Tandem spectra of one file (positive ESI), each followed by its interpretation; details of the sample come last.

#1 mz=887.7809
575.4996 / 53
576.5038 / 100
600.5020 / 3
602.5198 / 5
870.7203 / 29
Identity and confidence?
Ion formula C56H104NO6+; adduct and structure open. What was isolated is the M+1 isotope of that ion. tR 9.8 min.

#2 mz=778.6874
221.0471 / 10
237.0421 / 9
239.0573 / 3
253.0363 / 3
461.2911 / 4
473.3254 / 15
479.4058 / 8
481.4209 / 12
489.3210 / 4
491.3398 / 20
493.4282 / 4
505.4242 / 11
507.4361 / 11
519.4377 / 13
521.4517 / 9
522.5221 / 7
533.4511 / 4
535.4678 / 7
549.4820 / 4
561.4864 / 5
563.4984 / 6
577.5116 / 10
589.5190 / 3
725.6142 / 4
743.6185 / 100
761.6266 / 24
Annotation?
Ion formula C48H92NO6+; adduct and structure open. A better scan would help confirm this. Much of the strong signal is not assigned to this ion. tR 9.8 min.

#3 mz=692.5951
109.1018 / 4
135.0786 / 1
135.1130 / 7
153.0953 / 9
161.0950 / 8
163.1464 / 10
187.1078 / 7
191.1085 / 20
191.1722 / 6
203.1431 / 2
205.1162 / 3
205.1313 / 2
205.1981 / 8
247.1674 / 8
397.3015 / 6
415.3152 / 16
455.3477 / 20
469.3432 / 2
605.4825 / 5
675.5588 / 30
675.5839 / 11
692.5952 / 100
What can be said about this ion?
Ion formula probably C46H78NO3+. A better scan would help confirm this. tR 9.8 min.

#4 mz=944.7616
311.2389 / 1 (C22H31O+)
337.2739 / 2 (C21H37O3+)
597.4830 / 4
599.5005 / 28 (C39H67O4+)
601.5104 / 1
623.5013 / 4 (C41H67O4+)
647.4965 / 15
649.5206 / 2 (C43H69O4+)
927.7423 / 8 (C61H99O6+)
944.7659 / 100 (C61H102NO6+ precursor)
Identity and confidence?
Ion formula probably C61H102NO6+. tR 9.9 min.

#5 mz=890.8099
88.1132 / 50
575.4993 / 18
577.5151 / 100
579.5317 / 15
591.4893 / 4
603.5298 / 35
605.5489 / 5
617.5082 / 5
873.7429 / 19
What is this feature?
Ion formula C56H108NO6+; adduct and structure open. A better scan would help confirm this. tR 10.2 min.

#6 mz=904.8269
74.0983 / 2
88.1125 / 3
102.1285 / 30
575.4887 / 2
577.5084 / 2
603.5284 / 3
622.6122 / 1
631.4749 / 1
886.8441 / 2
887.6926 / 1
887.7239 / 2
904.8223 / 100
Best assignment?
Small ions: 102.1285 C6H16N+, 88.1125 C5H14N+. No formula scored well. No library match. tR 10.2 min.

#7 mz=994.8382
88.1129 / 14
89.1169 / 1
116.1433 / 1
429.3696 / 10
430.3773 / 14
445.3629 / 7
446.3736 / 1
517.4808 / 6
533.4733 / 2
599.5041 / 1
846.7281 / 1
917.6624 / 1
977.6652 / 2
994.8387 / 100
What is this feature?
Small ions: 116.1433 C7H18N+, 88.1129 C5H14N+. No formula scored well. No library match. tR 10.2 min.

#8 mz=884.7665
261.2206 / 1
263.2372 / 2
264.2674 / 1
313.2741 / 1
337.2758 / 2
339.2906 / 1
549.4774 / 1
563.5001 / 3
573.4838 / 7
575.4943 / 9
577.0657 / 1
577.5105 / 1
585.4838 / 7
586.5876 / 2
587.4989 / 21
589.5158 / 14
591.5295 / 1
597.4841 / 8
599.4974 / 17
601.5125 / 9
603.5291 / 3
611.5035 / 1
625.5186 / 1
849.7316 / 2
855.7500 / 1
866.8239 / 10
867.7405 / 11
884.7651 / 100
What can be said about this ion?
Ion formula C56H102NO6+; adduct and structure open. A better scan would help confirm this. tR 10.2 min.

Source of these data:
Sample origin: Homo sapiens
Study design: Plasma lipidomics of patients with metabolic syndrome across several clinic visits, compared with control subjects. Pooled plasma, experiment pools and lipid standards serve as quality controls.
Sample metadata: clinical group: control; material: plasma
Data set: Metabolomics Workbench ST000663 - GNPS - Metabolic Syndrome Plasma Lipidomics
